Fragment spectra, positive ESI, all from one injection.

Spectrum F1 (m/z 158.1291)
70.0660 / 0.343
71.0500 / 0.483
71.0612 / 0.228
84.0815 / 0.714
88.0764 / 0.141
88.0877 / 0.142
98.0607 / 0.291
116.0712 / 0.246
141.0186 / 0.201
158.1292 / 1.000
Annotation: Likely formula C7H15N3O ([M+H]+, ion C7H16N3O+). (p = 0.74). RT = 70 s.
Peak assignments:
  70.0660 = C4H8N+ (C3H8N2O lost)
  71.0500 = C4H7O+ (C3H9N3 lost)
  71.0612 = C3H7N2+ (C4H9NO lost)
  84.0815 = C5H10N+ (C2H6N2O lost)
  88.0764 = C4H10NO+ (C3H6N2 lost)
  88.0877 = C3H10N3+ (C4H6O lost)
  98.0607 = C5H8NO+ (C2H8N2 lost)
  158.1292 = C7H16N3O+ (precursor)

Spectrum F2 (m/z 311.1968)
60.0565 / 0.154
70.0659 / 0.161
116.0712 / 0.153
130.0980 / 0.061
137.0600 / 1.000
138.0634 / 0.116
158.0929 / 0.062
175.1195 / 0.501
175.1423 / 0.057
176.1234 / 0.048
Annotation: Low-mass fragments fit 130.0980 C5H12N3O+, 116.0712 C5H10NO2+, 70.0659 C4H8N+. Often a marker: 70.0659 (proline immonium); isomers are possible. Formula: undetermined. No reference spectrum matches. RT = 71 s

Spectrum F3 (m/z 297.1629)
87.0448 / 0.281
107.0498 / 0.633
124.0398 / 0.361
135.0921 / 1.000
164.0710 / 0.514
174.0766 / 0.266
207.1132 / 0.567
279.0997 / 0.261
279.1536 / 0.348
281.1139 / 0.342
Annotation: Neutral losses: H2O to 279.1536. Low-mass fragments fit 135.0921 C8H11N2+, 124.0398 C6H6NO2+, 107.0498 C7H7O+, 87.0448 C4H7O2+. Formula: undetermined. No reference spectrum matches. RT = 71 s

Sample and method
Source: Cyrtopodium glutiniferum
Instrument: Q Exactive Plus
Preparation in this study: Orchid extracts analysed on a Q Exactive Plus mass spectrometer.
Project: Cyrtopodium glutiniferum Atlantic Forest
